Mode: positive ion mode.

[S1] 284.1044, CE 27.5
msms = {181.0648: (7, "C13H9O+"), 197.0598: (7, "C13H9O2+ (C2H5N3O lost)"), 198.0678: (11, "C13H10O2+•"), 210.0677: 8, 213.0911: (4, "C14H13O2+ (CHN3O lost)"), 226.0626: (19, "C12H8N3O2+ (C3H6O lost)"), 240.0783: 4, 241.0860: 67, 269.0810: (43, "C14H11N3O3+•"), 284.1044: (100, "C15H14N3O3+ precursor")}
ID: C15H14N3O3+; most likely C15H13N3O3 as [M+H]+. No structure assigned.

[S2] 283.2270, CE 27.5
msms = {81.0706: (87, "C6H9+"), 95.0862: (74, "C7H11+"), 109.1016: (43, "C8H13+"), 137.1327: (39, "C10H17+"), 149.1327: (40, "C11H17+"), 205.1954: (33, "C15H25+ (C2H6O3 lost)"), 209.0600: 36, 252.0784: 100, 268.0719: 45, 283.2273: (49, "C17H31O3+ precursor")}
ID: Composition C17H31O3+; not identified further.

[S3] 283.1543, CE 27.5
msms = {93.0705: (36, "C7H9+"), 95.0862: (40, "C7H11+"), 107.0861: (28, "C8H11+"), 121.0288: (38, "C7H5O2+"), 135.1170: (43, "C10H15+"), 145.1013: (24, "C11H13+"), 163.1120: (53, "C11H15O+"), 165.0185: 72, 227.1280: (100, "C12H19O4+ (C3H4O lost)"), 283.1542: (32, "C15H23O5+ precursor")}
ID: C15H23O5+; most likely C15H22O5 as [M+H]+. No structure assigned.

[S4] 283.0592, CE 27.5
msms = {55.0188: (3, "C3H3O+"), 68.9978: 1, 119.0496: (3, "C8H7O+"), 121.0288: (7, "C7H5O2+"), 123.0080: 3, 137.0235: (2, "C7H5O3+"), 141.0184: (5, "C6H5O4+"), 165.0185: (44, "C8H5O4+"), 183.0290: (10, "C8H7O5+"), 283.0602: (100, "C16H11O5+ precursor")}
ID: Best ion formula, uncertain: C16H11O5+.

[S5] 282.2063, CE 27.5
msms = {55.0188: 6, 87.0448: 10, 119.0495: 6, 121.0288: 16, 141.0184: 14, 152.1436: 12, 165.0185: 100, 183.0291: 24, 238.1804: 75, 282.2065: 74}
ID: By mass alone: 152.1436 C10H18N+, 87.0448 C4H7O2+. No confident formula. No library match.

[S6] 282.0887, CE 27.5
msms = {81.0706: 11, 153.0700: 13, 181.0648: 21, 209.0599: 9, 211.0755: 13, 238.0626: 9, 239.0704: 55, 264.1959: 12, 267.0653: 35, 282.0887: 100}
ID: By mass alone: 81.0706 C6H9+. No confident formula. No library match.

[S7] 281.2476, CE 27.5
msms = {55.0551: (21, "C4H7+"), 67.0551: (65, "C5H7+"), 69.0707: (28, "C5H9+"), 71.0863: (83, "C5H11+"), 81.0706: (56, "C6H9+"), 93.0705: (24, "C7H9+"), 95.0861: (33, "C7H11+"), 99.0810: (100, "C6H11O+"), 151.1118: (27, "C10H15O+"), 281.2477: (29, "C18H33O2+ precursor")}
ID: Composition C18H33O2+; not identified further.

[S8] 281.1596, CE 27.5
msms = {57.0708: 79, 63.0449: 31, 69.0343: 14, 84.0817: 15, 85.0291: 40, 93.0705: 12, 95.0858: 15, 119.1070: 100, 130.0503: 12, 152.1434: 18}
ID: Losses from the precursor: C6H10O5 to 119.1070. By mass alone: 152.1434 C10H18N+, 130.0503 C5H8NO3+, 119.1070 C6H15O2+, 93.0705 C7H9+, 85.0291 C4H5O2+. No confident formula. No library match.

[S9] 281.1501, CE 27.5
msms = {55.0552: (12, "C4H7+"), 72.0816: (100, "C4H10N+"), 85.0291: (8, "C4H5O2+"), 91.0548: (15, "C7H7+"), 98.9759: 9, 119.0495: (10, "C8H7O+"), 120.0812: (7, "C8H10N+"), 136.0759: (65, "C8H10NO+"), 182.0815: (13, "C9H12NO3+ (C5H9NO lost)"), 281.1532: (17, "C14H21N2O4+ precursor")}
ID: Likely Val-Tyr, CC(C)C(N)C(=O)NC(Cc1ccc(O)cc1)C(=O)O or a close isomer (C14H20N2O4, [M+H]+). Class: Carboxylic acids and derivatives.
Structure candidates for C14H20N2O4 [M+H]+, most likely first: Val-Tyr, CC(C)C(N)C(=O)NC(Cc1ccc(O)cc1)C(=O)O 0.84 | none of these 0.16

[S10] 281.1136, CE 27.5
msms = {79.0550: 2, 91.0549: (5, "C7H7+"), 106.0657: (8, "C7H8N+"), 116.0499: (7, "C8H6N+"), 134.0603: (100, "C8H8NO+"), 152.0708: (4, "C8H10NO2+"), 281.1143: (5, "C13H17N2O5+ precursor")}
ID: [M+H]+ of C13H16N2O5, probably 2-[[2-(methylamino)benzoyl]amino]pentanedioic acid, CNc1ccccc1C(=O)NC(CCC(=O)O)C(=O)O.
Structure candidates for C13H16N2O5 [M+H]+, most likely first: 2-[[2-(methylamino)benzoyl]amino]pentanedioic acid, CNc1ccccc1C(=O)NC(CCC(=O)O)C(=O)O 0.72 | none of these 0.28

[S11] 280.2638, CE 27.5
msms = {55.0552: (8, "C4H7+"), 57.0708: (15, "C4H9+"), 67.0551: (12, "C5H7+"), 69.0707: (11, "C5H9+"), 81.0342: (10, "C5H5O+"), 81.0706: (16, "C6H9+"), 83.0862: (6, "C6H11+"), 95.0862: (11, "C7H11+"), 262.1804: 8, 280.2637: (100, "C18H34NO+ precursor")}
ID: A weak lead: FA 14:2 amide of isobutylamine, C18H33NO, [M+H]+.

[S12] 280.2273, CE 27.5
msms = {55.0551: (33, "C4H7+"), 72.0816: (29, "C4H10N+"), 79.0549: (27, "C6H7+"), 81.0342: (18, "C5H5O+"), 81.0706: (19, "C6H9+"), 93.0705: (24, "C7H9+"), 121.1015: (17, "C9H13+"), 191.1431: (33, "C13H19O+ (C4H11NO lost)"), 262.1811: 22, 262.2167: (100, "C17H28NO+ (H2O lost)")}
ID: C17H30NO2+; most likely C17H29NO2 as [M+H]+. No structure assigned.

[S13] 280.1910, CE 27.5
msms = {72.0816: (29, "C4H10N+"), 79.0550: (27, "C6H7+"), 81.0707: (100, "C6H9+"), 83.0499: (15, "C5H7O+"), 91.0549: (20, "C7H7+"), 105.0704: (31, "C8H9+"), 117.0703: (14, "C9H9+"), 145.1014: (38, "C11H13+"), 191.1068: (14, "C12H15O2+ (C4H11NO lost)"), 262.1805: (71, "C16H24NO2+ (H2O lost)")}
ID: C16H26NO3+; most likely C16H25NO3 as [M+H]+. No structure assigned.
Structure candidates for C16H25NO3 [M+H]+, most likely first: N-(2-hydroxy-2-methylpropyl)-10-oxododeca-2,6,8-trienamide, CCC(=O)C=CC=CCCC=CC(=O)NCC(C)(C)O 0.11 | none of these 0.89

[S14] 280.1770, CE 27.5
msms = {81.0706: 3, 84.0816: (5, "C5H10N+"), 86.0970: 3, 109.0514: 3, 149.0235: 7, 150.0270: 5, 150.0776: (100, "C6H8N5+"), 162.0224: 3, 248.1509: (28, "C12H18N5O+ (CH4O lost)"), 280.1772: (61, "C13H22N5O2+ precursor")}
ID: Best ion formula, uncertain: C13H22N5O2+.

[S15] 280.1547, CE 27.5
msms = {58.0661: (100, "C3H8N+"), 120.0813: 3, 149.0235: (7, "C8H5O3+"), 150.0269: 8, 154.0501: (5, "C7H8NO3+"), 177.0910: 3, 189.0913: (5, "C12H13O2+ (C3H9NO2 lost)"), 236.1648: (4, "C14H22NO2+ (CO2 lost)"), 237.1123: 3, 280.1547: (75, "C15H22NO4+ precursor")}
ID: C15H22NO4+; most likely C15H22NO4 as [M]+. No structure assigned.
Structure candidates for C15H22NO4 [M]+, most likely first: COc1cc2c(cc1OC)C(CC(=O)O)[N+](C)(C)CC2 (in silico) 0.15 | none of these 0.85

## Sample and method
Source given for the study: Zanthoxylum armatum
Acquired on: Q Exactive
Project: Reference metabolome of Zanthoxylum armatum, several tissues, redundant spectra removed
